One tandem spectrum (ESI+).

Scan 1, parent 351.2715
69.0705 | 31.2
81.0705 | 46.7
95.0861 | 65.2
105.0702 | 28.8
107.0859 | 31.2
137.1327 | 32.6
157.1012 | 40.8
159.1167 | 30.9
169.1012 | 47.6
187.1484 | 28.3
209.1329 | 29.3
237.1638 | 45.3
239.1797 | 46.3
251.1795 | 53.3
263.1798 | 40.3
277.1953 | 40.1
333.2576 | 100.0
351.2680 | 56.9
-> By mass alone: 137.1327 C10H17+, 107.0859 C8H11+, 105.0702 C8H9+, 95.0861 C7H11+, 81.0705 C6H9+, 69.0705 C5H9+. Formula: undetermined. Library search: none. tR 8.3 min.

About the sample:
Sample origin: Euphorbiaceae
MS platform: Q-Exactive Plus
Preparation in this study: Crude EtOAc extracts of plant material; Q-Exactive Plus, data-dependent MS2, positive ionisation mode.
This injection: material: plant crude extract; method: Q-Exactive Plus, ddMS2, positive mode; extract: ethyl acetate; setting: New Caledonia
Study: New Caledonian Euphorbiaceae part1
